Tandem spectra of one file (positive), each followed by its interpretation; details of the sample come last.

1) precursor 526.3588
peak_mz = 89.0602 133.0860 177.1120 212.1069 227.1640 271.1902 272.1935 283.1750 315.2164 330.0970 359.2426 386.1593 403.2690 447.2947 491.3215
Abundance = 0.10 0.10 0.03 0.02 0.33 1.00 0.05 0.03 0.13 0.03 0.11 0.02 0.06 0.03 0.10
ann = - - - - [C13H23O3+] [C15H27O4+] - - [C17H31O5+] - - - - - -
Likely formula C26H47N5O6 ([M+H]+, ion C26H48N5O6+). A better scan would help confirm this. Estimated probability 0.70. RT 38.1 min.

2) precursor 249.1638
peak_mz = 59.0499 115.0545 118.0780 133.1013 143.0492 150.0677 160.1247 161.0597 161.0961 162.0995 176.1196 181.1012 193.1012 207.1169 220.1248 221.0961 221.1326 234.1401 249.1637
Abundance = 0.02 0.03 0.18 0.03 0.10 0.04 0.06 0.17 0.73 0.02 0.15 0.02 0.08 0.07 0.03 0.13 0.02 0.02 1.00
Best ion formula, uncertain: C19H21+. May be an in-source fragment. RT 38.3 min.

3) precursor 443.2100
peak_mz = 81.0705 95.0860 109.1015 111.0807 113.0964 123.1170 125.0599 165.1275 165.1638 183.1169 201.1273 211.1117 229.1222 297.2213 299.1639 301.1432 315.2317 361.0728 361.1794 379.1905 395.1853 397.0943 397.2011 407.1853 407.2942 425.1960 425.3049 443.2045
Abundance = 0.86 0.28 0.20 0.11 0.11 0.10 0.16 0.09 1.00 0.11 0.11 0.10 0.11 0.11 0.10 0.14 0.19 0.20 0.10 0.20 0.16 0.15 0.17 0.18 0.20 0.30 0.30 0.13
Low-mass fragments fit 165.1638 C12H21+, 123.1170 C9H15+, 113.0964 C7H13O+, 111.0807 C7H11O+, 109.1015 C8H13+, 95.0860 C7H11+, 81.0705 C6H9+. No formula scored well. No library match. RT 38.4 min.

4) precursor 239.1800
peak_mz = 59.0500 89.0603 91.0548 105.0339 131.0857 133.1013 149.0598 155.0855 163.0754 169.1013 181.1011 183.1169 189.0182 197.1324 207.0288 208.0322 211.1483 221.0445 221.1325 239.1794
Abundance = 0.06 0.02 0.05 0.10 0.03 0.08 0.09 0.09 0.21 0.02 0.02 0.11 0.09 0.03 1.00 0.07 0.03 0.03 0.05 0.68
Precursor loses C4H8 to 183.1169. Low-mass fragments fit 155.0855 C12H11+, 133.1013 C10H13+, 91.0548 C7H7+. No formula scored well. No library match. RT 38.5 min.

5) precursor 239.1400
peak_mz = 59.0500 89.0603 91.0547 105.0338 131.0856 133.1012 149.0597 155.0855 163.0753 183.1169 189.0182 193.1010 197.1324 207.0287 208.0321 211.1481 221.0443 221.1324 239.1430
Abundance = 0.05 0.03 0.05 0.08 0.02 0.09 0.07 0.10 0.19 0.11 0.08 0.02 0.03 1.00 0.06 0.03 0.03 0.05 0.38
Best ion formula, uncertain: C12H19N2O3+. This spectrum alone may not be enough to confirm it. RT 38.5 min.

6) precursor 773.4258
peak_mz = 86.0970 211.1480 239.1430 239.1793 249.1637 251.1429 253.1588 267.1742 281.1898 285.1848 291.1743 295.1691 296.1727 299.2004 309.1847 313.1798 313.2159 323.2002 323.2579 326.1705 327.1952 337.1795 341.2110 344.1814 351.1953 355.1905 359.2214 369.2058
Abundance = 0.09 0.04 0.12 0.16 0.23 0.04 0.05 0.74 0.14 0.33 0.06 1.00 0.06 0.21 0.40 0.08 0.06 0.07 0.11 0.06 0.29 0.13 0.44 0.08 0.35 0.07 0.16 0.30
ann = - [C16H19+] [C17H19O+] [C18H23+] [C19H21+] [C18H19O+] [C18H21O+] [C19H23O+] [C20H25O+] [C19H25O2+] [C21H23O+] [C20H23O2+] - [C20H27O2+] [C21H25O2+] [C20H25O3+] [C21H29O2+] [C22H27O2+] [C20H35O3+] - [C21H27O3+] [C22H25O3+] [C22H29O3+] - [C23H27O3+] [C22H27O4+] [C22H31O4+] [C23H29O4+]
Best ion formula, uncertain: C46H61O10+. This ion alone may not settle the call. Estimated probability 0.59. RT 38.5 min.

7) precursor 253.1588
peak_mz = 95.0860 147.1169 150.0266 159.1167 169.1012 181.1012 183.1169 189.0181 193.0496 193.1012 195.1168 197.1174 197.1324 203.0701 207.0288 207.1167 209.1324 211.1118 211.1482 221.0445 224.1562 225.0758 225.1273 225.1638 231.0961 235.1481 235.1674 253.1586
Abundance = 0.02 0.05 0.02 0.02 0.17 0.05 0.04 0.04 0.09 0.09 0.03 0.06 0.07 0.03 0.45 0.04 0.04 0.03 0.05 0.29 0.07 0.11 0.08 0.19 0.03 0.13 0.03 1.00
Ion formula C18H21O+; adduct and structure open. RT 38.6 min.

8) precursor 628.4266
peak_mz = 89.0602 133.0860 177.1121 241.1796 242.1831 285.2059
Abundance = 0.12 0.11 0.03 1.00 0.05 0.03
ann = [C4H9O2+] [C6H13O3+] - [C14H25O3+] - -
Likely formula C30H58O12 ([M+NH4]+, ion C30H62NO12+). Estimated probability 0.85. RT 38.7 min.

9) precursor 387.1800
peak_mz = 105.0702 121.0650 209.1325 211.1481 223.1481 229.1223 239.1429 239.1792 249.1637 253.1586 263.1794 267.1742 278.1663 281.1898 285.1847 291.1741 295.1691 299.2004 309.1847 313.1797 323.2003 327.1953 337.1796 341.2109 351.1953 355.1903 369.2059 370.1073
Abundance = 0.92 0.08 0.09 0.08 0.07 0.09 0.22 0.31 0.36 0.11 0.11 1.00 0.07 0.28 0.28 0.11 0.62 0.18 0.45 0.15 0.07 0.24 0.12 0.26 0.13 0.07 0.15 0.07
ann = [C8H9+] [C8H9O+] [C16H17+ (C6H10O6 lost)] [C16H19+ (C6H8O6 lost)] [C17H19+ (C5H8O6 lost)] [C15H17O2+ (C7H10O4 lost)] [C17H19O+ (C5H8O5 lost)] [C18H23+ (C4H4O6 lost)] [C19H21+ (C3H6O6 lost)] [C18H21O+ (C4H6O5 lost)] [C20H23+ (C2H4O6 lost)] [C19H23O+ (C3H4O5 lost)] - [C20H25O+ (C2H2O5 lost)] [C19H25O2+ (C3H2O4 lost)] [C21H23O+ (CH4O5 lost)] [C20H23O2+ (C2H4O4 lost)] [C20H27O2+ (C2O4 lost)] [C21H25O2+ (CH2O4 lost)] [C20H25O3+ (C2H2O3 lost)] - - - - - - - -
Best ion formula, uncertain: C22H27O6+. Estimated probability 0.77. RT 39.1 min.

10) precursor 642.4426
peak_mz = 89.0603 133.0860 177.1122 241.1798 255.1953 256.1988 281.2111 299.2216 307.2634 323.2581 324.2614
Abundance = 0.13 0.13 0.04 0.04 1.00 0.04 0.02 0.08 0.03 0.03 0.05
ann = [C4H9O2+] [C6H13O3+] - [C14H25O3+] [C15H27O3+] - - [C17H31O4+] - - -
Likely formula C31H60O12 ([M+NH4]+, ion C31H64NO12+). Estimated probability 0.78. RT 39.1 min.

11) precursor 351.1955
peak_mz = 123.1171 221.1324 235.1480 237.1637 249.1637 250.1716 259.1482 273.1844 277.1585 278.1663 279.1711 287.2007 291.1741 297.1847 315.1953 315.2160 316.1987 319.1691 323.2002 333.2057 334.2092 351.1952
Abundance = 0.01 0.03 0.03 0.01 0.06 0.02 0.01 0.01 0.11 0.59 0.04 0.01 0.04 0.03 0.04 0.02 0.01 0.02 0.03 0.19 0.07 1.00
ann = - [C17H17+ (C6H10O3 lost)] [C18H19+ (C5H8O3 lost)] - [C19H21+ (C4H6O3 lost)] - - - [C20H21O+ (C3H6O2 lost)] [C20H22O+•] - - [C21H23O+ (C2H4O2 lost)] [C20H25O2+ (C3H2O lost)] - - - - [C22H27O2+ (CO lost)] - - [precursor]
Best ion formula, uncertain: C23H27O3+. Estimated probability 0.53. RT 39.1 min.

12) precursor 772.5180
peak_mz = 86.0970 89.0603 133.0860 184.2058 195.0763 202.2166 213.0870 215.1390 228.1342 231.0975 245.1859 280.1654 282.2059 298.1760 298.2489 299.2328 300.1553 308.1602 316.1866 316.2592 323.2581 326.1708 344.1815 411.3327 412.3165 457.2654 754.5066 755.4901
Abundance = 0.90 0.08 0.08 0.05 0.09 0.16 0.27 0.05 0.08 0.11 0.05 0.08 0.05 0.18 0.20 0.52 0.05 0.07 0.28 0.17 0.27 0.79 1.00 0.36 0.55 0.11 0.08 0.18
Low-mass fragments fit 89.0603 C4H9O2+, 86.0970 C5H12N+. No formula scored well. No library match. RT 39.2 min.

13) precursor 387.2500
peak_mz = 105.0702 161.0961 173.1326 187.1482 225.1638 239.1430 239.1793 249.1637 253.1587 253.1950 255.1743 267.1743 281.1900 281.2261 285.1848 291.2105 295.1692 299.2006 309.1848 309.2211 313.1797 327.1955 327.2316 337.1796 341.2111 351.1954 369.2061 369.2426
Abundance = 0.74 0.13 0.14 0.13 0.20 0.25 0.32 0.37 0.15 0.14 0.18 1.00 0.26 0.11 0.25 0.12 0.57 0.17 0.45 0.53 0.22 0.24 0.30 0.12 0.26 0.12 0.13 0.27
Low-mass fragments fit 173.1326 C13H17+, 105.0702 C8H9+. No formula scored well. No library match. RT 39.3 min.

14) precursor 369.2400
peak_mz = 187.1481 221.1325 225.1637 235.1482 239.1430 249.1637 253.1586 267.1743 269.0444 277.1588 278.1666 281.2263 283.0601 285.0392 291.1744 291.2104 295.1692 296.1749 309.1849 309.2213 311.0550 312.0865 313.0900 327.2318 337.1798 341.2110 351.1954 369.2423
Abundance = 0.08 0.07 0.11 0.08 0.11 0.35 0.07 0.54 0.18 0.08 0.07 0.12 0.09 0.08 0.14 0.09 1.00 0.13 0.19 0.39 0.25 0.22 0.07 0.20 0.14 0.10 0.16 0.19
Probably not a sample metabolite as such: calcium adduct ion, CaC16H38N2O3Na+. Estimated probability 0.50. RT 39.4 min.

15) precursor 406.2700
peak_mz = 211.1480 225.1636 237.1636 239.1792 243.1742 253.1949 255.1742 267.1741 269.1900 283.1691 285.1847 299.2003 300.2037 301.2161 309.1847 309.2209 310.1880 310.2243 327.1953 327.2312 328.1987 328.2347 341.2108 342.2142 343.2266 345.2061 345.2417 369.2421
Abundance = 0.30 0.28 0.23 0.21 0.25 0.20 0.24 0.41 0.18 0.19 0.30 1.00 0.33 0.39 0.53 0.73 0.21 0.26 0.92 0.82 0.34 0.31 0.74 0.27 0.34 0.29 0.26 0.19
Formula candidates: C22H36N3O4+ (83% of fragment height). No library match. RT 39.6 min.

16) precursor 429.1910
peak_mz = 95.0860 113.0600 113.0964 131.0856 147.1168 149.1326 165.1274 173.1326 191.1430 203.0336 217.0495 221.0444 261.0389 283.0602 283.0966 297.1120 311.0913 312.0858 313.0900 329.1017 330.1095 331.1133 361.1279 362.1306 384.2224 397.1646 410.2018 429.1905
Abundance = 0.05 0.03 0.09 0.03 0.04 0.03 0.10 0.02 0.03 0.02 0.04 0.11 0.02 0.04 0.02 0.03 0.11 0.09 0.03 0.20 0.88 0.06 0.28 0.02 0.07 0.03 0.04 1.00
ann = [C7H11+] - [C7H13O+] - [C11H15+] - [C11H17O+] - - - [C12H9O4+] [C11H9O5+] - [C16H11O5+ (C8H18O2 lost)] - - [C18H15O5+ (C6H14O2 lost)] - - [C18H17O6+ (C6H12O lost)] [C18H18O6+•] - [C19H21O7+ (C5H8 lost)] - - - - [precursor]
Best ion formula, uncertain: C24H29O7+. Estimated probability 0.66. RT 39.7 min.

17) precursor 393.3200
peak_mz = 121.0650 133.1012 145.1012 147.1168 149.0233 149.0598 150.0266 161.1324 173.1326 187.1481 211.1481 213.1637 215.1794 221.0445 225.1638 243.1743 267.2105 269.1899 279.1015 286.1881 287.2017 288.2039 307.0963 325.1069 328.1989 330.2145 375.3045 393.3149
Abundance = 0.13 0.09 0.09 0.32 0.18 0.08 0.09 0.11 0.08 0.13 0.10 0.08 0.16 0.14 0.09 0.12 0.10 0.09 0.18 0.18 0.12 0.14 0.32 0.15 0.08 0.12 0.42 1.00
Low-mass fragments fit 173.1326 C13H17+, 161.1324 C12H17+, 147.1168 C11H15+, 145.1012 C11H13+, 133.1012 C10H13+, 121.0650 C8H9O+. No formula scored well. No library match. RT 39.9 min.

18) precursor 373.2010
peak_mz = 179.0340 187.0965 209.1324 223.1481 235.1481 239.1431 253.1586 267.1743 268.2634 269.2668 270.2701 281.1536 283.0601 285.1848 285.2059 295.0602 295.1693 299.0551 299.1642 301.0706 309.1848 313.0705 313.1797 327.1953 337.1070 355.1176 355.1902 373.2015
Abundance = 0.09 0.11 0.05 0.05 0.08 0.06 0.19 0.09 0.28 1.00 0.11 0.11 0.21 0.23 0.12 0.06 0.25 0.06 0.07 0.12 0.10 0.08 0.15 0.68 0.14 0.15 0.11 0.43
Likely formula C22H28O5 ([M+H]+, ion C22H29O5+). RT 39.9 min.

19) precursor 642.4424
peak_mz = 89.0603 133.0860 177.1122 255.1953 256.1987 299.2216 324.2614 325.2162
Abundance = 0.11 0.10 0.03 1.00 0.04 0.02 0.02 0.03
ann = [C4H9O2+] [C6H13O3+] - [C15H27O3+] - - - -
Likely formula C31H60O12 ([M+NH4]+, ion C31H64NO12+). Estimated probability 0.78. RT 39.9 min.

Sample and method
Sample origin: Aspergillus nidulans
Mass spectrometer: Q Exactive
Preparation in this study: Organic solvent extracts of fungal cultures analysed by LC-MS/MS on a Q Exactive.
Strain: FGSC A4
Genotype: wild type
Extract: organic solvent extract
Data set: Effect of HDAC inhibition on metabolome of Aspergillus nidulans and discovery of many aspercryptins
